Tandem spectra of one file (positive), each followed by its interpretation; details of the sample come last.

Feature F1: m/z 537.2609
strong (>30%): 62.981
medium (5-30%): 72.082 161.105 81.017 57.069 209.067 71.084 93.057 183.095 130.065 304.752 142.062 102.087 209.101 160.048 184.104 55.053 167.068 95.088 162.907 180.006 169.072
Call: By mass alone: 72.082 C4H10N+, 71.084 C5H11+, 57.069 C4H9+, 55.053 C4H7+. Eluted at 1.8 min.

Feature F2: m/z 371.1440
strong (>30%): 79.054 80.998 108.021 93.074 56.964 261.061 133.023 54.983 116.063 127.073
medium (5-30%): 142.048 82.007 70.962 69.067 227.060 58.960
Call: Candidate ion formulas, none certain: C16H23N2O8+ 0.15. Eluted at 1.9 min.

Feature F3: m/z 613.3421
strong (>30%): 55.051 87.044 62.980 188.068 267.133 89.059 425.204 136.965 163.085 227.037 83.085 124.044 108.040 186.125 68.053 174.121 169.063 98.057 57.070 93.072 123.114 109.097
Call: By mass alone: 89.059 C4H9O2+, 87.044 C4H7O2+, 83.085 C6H11+, 57.070 C4H9+. Possible markers: 89.059 (polyethylene glycol unit). Eluted at 2.3 min.

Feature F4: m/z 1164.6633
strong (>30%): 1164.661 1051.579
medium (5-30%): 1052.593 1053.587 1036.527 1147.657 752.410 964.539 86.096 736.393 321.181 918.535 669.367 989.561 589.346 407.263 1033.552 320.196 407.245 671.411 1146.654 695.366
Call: Mass differences fit H2O to 1146.654. By mass alone: 86.096 C5H12N+. Possible markers: 86.096 (leucine or isoleucine immonium). Eluted at 2.4 min.

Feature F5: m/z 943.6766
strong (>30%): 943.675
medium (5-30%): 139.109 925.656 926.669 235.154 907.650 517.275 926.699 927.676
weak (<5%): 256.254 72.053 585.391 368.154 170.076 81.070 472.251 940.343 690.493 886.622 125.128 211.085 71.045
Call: Mass differences fit 2 H2O to 907.650. By mass alone: 81.070 C6H9+. Eluted at 2.4 min.

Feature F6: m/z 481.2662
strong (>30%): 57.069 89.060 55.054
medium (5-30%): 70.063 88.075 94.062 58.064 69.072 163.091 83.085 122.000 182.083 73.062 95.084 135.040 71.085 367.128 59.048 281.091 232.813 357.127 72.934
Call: Tentative composition C24H43NaO6P+. This ion alone may not settle the call. Eluted at 2.4 min.
Assigned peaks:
367.128: C16H25NaO6P+
281.091: C12H19NaO4P+
135.040: C6H8NaO2+
83.085: C6H11+
71.085: C5H11+
59.048: C3H7O+
57.069: C4H9+
55.054: C4H7+

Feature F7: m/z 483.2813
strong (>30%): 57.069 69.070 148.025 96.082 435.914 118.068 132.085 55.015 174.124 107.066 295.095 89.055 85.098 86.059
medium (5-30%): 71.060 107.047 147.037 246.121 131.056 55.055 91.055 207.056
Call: By mass alone: 96.082 C6H10N+, 91.055 C7H7+, 86.059 C4H8NO+, 71.060 C3H7N2+, 69.070 C5H9+, 57.069 C4H9+, 55.055 C4H7+. Possible markers: 91.055 (benzyl or tropylium). Eluted at 2.4 min.

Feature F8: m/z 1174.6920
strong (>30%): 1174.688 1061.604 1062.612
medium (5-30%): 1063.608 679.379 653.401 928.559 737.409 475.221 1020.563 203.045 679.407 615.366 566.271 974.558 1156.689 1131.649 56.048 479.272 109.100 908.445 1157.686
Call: Mass differences fit H2O to 1156.689. By mass alone: 56.048 C3H6N+. Eluted at 2.7 min.

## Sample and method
Species: Antarctic bacteria
Acquired on: Agilent QTOF
Study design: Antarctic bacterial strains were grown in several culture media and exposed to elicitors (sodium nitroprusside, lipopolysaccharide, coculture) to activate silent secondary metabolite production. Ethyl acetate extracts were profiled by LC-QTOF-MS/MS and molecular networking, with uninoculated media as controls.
This injection: medium: IMA; treatment: lipopolysaccharide (LPS)
Title: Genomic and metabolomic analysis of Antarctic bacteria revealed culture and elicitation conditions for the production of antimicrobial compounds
Keywords: Metabolome, Antarctic, Bacteria
